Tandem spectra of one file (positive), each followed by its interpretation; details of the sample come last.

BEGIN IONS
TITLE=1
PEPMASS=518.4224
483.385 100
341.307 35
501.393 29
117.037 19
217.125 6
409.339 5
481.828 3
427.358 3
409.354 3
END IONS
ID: Tentative formulas, best first: C29H60NO4S+ (56% of fragment height); C32H56NO4+ (61% of fragment height). Under C29H60NO4S+: peaks explained: 483.385 C29H55O3S+, 341.307 C21H41O3+, 217.125 C11H21O2S+, 117.037 C5H9OS+. It comes off at 5.8 min.

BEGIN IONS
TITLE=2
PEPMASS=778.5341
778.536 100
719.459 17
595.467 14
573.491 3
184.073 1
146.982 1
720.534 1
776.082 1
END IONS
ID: Ion formula probably C42H78NNaO8P+. Confidence 0.51. It comes off at 5.8 min.
Annotated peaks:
146.982 = C2H5NaO4P+
778.536 = C42H78NNaO8P+ precursor

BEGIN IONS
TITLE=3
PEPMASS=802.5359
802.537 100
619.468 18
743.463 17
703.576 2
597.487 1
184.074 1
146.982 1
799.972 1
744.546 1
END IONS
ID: Probably PC 36:5, C44H78NO8P, as [M+Na]+. Confidence 0.86. It comes off at 5.9 min.
Annotated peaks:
146.982 = C2H5NaO4P+
743.463 = C41H69NaO8P+ loss of C3H9N
802.537 = C44H78NNaO8P+ precursor

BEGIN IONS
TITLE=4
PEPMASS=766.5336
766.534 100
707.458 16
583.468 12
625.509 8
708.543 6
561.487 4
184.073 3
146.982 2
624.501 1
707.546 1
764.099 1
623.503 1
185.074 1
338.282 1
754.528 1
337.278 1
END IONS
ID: The ion is C41H78NNaO8P+. Confidence 0.98. It comes off at 6.1 min.
Annotated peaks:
146.982 = C2H5NaO4P+
766.534 = C41H78NNaO8P+ precursor

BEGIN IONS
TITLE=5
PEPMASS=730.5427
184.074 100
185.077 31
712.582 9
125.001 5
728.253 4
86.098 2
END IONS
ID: Ion formula probably C40H77NO8P+. Confidence 0.77. It comes off at 6.1 min.
Annotated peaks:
125.001 = C2H6O4P+
184.074 = C5H15NO4P+

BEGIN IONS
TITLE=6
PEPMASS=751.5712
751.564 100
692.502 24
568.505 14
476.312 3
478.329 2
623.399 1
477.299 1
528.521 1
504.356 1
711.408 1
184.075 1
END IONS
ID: Losses from the precursor: C3H9N to 692.502. Tentative formulas, best first: C43H80N2O6P+ (90% of fragment height). It comes off at 6.1 min.

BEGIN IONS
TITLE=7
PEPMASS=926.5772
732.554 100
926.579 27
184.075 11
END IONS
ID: Ion formula probably C47H86NNaO13P+. This ion alone may not settle the call. Confidence 0.58. It comes off at 6.2 min.

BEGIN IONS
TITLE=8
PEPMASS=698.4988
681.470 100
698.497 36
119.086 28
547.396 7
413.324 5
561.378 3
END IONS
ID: Ion formula probably C42H68NO7+. Confidence 0.58. It comes off at 6.2 min.
Candidates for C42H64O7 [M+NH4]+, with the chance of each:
14% CCCCCCCCCCCCCCCCCC(=O)OCC(O)C1OC(c2ccc(C)c(C)c2)OC2COC(c3ccc(C)c(C)c3)OC21
86% other
Annotated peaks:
119.086 = C9H11+
681.470 = C42H65O7+ loss of NH3
698.497 = C42H68NO7+ precursor

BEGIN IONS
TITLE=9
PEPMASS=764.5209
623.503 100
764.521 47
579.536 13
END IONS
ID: The ion is C43H75NO8P+. It comes off at 6.3 min.

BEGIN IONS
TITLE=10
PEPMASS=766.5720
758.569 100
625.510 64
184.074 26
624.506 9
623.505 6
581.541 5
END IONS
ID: The ion is C44H81NO7P+. It comes off at 6.3 min.

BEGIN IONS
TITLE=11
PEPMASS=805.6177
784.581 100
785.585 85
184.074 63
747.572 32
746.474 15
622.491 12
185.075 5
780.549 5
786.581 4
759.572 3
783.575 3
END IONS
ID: The ion is C45H87N2NaO6P+. This ion alone may not settle the call. It comes off at 6.4 min.

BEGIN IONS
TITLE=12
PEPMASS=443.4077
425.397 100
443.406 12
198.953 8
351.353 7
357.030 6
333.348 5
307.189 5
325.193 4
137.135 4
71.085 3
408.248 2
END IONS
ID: Ion formula probably C27H55O4+. This ion alone may not settle the call. It comes off at 6.4 min.

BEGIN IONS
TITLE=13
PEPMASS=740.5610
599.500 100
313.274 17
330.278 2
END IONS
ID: Tentative formulas, best first: C40H79NNaO9+ (95% of fragment height). It comes off at 6.4 min.

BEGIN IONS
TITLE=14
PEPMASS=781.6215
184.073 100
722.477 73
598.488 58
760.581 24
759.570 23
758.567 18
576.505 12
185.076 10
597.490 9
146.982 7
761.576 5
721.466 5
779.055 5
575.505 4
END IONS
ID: A weak lead: SM 40:4;O2, C45H85N2O6P, [M+H]+. Confidence 0.59. It comes off at 6.4 min.
Annotated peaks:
184.073 = C5H15NO4P+

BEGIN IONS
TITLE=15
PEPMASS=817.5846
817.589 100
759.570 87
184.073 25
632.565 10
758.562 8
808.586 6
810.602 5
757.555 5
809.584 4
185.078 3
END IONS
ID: A weak lead: PC O-40:8, C48H82NO7P, [M+H]+. The selected precursor is its M+1 isotope peak. Confidence 0.61. It comes off at 6.6 min.

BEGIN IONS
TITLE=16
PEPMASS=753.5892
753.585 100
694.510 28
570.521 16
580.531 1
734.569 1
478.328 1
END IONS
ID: Ion formula probably C41H83N2NaO6P+. It comes off at 6.7 min.

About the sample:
Source: Homo sapiens
Material: fasted plasma
Method: positive mode QTOF
Clinical group: bipolar disorder (type I)
Dataset: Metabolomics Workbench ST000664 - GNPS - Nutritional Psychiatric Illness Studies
